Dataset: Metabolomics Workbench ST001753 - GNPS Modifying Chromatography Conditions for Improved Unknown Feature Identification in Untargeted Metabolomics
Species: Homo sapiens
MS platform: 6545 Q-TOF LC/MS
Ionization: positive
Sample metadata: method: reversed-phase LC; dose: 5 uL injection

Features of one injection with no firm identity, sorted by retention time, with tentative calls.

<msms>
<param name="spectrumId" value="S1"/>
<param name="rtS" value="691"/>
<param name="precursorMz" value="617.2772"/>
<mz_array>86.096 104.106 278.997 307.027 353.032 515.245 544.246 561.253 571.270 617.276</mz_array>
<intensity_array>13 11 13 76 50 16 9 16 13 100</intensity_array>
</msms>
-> Precursor loses CH2O2 to 571.270. By mass alone: 104.106 C5H14NO+, 86.096 C5H12N+.

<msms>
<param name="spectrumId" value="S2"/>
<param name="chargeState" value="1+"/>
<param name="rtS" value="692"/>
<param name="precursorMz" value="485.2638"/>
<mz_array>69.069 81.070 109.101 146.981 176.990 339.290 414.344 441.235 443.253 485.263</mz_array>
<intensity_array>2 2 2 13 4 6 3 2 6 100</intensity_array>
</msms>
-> Precursor loses C2H2O to 443.253. By mass alone: 109.101 C8H13+, 81.070 C6H9+, 69.069 C5H9+.

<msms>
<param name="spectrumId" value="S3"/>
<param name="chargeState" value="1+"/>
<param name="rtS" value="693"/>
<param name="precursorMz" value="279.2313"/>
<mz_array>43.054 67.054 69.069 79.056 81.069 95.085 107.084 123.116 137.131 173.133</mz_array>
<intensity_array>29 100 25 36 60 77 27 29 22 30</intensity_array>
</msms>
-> By mass alone: 123.116 C9H15+, 95.085 C7H11+, 69.069 C5H9+, 67.054 C5H7+, 43.054 C3H7+.

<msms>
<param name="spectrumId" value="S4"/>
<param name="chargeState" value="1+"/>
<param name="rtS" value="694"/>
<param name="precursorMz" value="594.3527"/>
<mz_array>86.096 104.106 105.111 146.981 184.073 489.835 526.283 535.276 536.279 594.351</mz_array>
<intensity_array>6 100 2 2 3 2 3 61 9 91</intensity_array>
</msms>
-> Precursor loses C3H9N to 535.276. Fragments: 535.276 C27H45NaO7P+, 104.106 C5H14NO+, 86.096 C5H12N+. Tentatively the lipid LPC 22:4 (C30H54NO7P, [M+Na]+).

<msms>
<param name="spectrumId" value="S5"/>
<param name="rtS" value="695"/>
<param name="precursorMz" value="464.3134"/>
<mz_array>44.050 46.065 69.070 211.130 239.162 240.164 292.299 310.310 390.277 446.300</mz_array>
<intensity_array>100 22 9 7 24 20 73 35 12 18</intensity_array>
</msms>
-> Assigned ions: 310.310 C20H40NO+, 292.299 C20H38N+, 46.065 C2H8N+, 44.050 C2H6N+. Likely the lipid LPE O-18:2 (C23H46NO6P, [M+H]+).

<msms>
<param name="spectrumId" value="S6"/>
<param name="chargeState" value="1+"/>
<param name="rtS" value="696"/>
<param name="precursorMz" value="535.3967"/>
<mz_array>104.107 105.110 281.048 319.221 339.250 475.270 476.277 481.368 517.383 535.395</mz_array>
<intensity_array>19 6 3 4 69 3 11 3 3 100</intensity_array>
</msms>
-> By mass alone: 104.107 C5H14NO+.

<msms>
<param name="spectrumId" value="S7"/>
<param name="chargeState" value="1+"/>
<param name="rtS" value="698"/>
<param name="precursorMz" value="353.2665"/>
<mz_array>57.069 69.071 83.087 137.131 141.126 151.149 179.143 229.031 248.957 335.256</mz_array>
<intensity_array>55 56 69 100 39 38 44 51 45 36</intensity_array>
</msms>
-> Precursor loses H2O to 335.256. By mass alone: 57.069 C4H9+.

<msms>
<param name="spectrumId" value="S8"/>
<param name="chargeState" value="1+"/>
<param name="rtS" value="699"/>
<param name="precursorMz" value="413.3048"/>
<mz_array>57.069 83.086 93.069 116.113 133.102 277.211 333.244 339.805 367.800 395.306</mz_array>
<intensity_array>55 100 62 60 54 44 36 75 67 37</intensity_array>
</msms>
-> By mass alone: 93.069 C7H9+, 83.086 C6H11+, 57.069 C4H9+.

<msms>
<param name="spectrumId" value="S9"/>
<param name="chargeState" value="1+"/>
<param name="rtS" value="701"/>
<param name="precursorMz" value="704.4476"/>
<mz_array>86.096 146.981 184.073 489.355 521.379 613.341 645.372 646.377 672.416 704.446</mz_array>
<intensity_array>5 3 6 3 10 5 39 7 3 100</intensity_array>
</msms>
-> Precursor loses C3H9N to 645.372. By mass alone: 86.096 C5H12N+.

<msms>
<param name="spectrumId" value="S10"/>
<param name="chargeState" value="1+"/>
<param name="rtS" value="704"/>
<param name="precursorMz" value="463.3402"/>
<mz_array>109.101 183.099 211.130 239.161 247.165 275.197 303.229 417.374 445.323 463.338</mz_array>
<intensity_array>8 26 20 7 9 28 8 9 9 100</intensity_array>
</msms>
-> By mass alone: 109.101 C8H13+.

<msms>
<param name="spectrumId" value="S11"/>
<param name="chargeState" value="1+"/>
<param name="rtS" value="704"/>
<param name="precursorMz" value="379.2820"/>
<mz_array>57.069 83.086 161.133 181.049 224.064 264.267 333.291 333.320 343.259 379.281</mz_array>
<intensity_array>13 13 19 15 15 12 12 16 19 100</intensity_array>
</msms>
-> Fragment formulas: 161.133 C12H17+, 57.069 C4H9+. Best ion formula, uncertain: C21H40NaO4+.

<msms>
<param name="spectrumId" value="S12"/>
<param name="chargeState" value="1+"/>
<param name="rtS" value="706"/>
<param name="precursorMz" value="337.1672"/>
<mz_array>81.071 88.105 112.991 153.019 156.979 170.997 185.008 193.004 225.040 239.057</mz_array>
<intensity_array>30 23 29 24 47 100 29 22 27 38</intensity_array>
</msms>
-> Unassigned.

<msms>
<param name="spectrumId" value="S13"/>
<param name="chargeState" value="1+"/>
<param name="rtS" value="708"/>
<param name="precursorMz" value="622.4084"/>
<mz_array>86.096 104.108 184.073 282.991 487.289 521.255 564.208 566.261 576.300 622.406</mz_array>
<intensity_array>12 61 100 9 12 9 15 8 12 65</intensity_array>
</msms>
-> Fragment formulas: 184.073 C5H15NO4P+, 86.096 C5H12N+. Likely the lipid PC 23:1;O (C31H60NO9P, [M+H]+).

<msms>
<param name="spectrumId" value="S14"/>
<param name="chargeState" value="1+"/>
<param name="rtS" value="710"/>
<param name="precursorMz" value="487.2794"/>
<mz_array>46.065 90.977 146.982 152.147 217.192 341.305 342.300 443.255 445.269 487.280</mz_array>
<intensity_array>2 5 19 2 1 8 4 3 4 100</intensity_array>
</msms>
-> Precursor loses C2H2O to 445.269. Main product ions: 341.305 C21H41O3+, 146.982 C2H5NaO4P+. Tentatively the lipid LPA 20:1 (C23H45O7P, [M+Na]+).

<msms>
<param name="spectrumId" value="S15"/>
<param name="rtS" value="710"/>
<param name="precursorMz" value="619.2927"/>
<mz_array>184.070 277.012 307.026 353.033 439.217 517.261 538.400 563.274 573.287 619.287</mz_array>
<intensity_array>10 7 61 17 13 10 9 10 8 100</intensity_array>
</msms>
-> Precursor loses CH2O2 to 573.287. Candidate ion formulas, none certain: C27H48NaO14+, score 0.33.

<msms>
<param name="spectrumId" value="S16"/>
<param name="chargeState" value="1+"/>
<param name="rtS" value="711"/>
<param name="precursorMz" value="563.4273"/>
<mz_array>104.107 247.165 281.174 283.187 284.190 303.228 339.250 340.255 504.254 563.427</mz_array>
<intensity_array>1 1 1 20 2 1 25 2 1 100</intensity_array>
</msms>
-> Fragments: 339.250 C18H36NaO4+, 283.187 C14H28NaO4+, 247.165 C14H24NaO2+. Best ion formula, uncertain: C32H60NaO6+.

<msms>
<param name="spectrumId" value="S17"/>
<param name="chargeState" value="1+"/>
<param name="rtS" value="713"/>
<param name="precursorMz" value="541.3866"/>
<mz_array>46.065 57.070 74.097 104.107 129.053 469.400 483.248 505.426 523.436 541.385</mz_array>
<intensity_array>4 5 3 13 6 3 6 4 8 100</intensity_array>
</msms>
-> By mass alone: 104.107 C5H14NO+, 57.070 C4H9+, 46.065 C2H8N+.

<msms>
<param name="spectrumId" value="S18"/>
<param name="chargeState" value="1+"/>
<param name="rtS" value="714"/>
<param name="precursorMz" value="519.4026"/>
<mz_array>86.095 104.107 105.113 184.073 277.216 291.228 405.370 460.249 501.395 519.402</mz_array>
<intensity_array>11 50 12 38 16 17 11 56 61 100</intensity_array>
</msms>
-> By mass alone: 105.113 C3H13N4+, 104.107 C5H14NO+.

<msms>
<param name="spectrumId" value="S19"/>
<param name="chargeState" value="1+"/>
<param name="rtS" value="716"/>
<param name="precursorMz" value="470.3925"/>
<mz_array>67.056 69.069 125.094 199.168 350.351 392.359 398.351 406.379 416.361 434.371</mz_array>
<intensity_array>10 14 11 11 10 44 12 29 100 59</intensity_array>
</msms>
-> Precursor loses 2 H2O to 434.371, 3 H2O to 416.361. By mass alone: 69.069 C5H9+.

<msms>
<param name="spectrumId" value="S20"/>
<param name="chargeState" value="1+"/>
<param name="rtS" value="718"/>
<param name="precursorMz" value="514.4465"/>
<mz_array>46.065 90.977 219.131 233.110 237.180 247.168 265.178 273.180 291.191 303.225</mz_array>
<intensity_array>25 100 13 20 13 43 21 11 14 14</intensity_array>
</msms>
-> By mass alone: 46.065 C2H8N+.

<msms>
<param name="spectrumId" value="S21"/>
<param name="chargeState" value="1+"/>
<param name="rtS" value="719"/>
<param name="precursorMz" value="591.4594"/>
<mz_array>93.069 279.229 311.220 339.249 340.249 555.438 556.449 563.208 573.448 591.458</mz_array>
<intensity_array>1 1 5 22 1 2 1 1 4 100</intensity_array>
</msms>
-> Precursor loses H2O to 573.448, 2 H2O to 555.438.

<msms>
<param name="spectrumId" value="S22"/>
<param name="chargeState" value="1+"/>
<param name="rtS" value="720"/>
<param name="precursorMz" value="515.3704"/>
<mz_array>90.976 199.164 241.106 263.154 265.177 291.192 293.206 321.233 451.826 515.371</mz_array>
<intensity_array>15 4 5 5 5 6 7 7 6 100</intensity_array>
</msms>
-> Unknown.

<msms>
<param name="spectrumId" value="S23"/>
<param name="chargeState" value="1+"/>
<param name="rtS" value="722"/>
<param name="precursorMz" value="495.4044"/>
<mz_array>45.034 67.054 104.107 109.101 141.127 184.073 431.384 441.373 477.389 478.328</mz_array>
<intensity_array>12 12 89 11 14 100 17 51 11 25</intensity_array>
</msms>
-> Precursor loses 3 H2O to 441.373. By mass alone: 109.101 C8H13+, 104.107 C5H14NO+, 67.054 C5H7+, 45.034 C2H5O+.

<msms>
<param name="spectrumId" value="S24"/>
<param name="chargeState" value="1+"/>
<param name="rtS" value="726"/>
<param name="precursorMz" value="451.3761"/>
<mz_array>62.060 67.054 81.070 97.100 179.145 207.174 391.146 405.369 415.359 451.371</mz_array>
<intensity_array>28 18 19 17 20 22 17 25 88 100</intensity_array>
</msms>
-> Precursor loses CH2O2 to 405.369. By mass alone: 97.100 C7H13+, 81.070 C6H9+, 67.054 C5H7+, 62.060 C2H8NO+.

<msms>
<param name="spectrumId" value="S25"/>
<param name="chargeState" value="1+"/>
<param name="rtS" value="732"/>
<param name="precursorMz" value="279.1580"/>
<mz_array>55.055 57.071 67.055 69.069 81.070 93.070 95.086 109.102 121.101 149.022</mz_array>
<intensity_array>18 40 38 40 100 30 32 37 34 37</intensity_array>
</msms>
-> Peaks explained: 81.070 C6H9+, 69.069 C5H9+, 67.055 C5H7+, 57.071 C4H9+. Best ion formula, uncertain: C14H24NaO4+.

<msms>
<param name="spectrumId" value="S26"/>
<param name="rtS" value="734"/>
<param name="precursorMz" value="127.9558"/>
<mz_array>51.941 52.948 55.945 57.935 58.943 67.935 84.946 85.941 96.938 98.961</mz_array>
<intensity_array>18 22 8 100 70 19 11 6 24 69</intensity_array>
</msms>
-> Reads as inorganic or metal-containing ion.

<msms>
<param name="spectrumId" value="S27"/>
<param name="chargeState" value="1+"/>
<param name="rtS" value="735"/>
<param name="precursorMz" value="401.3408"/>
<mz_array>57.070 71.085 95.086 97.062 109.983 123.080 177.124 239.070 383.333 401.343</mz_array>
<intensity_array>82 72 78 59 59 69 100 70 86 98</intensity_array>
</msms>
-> Assigned ions: 123.080 C8H11O+, 71.085 C5H11+, 57.070 C4H9+. Ion formula C27H45O2+; adduct and structure open.

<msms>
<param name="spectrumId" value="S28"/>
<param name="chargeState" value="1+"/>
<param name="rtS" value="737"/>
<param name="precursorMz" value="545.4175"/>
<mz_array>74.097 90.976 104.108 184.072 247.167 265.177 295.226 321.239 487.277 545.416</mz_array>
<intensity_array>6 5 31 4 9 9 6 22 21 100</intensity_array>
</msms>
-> Unknown.

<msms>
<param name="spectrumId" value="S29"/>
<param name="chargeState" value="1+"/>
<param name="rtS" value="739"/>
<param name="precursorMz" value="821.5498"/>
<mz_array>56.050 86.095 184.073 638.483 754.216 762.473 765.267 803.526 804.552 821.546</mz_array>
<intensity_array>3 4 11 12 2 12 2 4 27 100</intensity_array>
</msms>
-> Precursor loses C3H9N to 762.473. Best ion formula, uncertain: C44H80NNaO9P+. What was isolated is the M+1 isotope of that ion.

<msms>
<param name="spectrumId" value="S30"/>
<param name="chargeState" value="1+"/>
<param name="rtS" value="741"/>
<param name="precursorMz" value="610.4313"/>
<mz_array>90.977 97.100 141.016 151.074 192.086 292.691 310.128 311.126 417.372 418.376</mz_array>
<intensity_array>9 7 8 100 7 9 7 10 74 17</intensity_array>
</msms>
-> Assigned ions: 417.372 C28H49O2+, 311.126 C19H19O4+, 310.128 C15H20NO6+, 151.074 C9H11O2+. Best ion formula, uncertain: C34H60NO8+.

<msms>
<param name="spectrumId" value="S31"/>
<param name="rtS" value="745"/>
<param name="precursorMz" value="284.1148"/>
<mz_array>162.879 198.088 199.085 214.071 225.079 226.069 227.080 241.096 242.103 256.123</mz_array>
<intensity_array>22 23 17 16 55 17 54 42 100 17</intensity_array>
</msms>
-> Precursor loses C2H2O to 242.103.

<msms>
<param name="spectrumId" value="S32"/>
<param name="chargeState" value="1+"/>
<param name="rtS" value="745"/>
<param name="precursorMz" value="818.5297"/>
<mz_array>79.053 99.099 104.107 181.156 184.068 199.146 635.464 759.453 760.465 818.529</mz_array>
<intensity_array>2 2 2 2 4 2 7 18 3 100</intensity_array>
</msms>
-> Precursor loses C3H9N to 759.453. Assigned ions: 759.453 C41H69NaO9P+, 181.156 C10H22NaO+, 104.107 C5H14NO+, 79.053 C6H7+. Likely the lipid PC 36:5;O (C44H78NO9P, [M+Na]+).

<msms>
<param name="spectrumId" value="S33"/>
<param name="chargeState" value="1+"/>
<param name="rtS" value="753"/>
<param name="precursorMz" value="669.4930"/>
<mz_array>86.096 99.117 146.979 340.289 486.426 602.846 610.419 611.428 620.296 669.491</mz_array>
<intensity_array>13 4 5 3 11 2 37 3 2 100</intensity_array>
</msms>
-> Precursor loses C3H9N to 610.419. Peaks explained: 610.419 C32H62NNaO6P+, 86.096 C5H12N+. Likely formula C35H71N2O6P ([M+Na]+, ion C35H71N2NaO6P+).

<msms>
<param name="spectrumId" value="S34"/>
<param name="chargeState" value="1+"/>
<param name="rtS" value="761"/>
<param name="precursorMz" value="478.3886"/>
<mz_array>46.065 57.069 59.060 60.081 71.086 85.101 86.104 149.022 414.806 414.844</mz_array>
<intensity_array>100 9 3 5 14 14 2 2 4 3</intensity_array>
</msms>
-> Best ion formula, uncertain: C29H52NO4+.
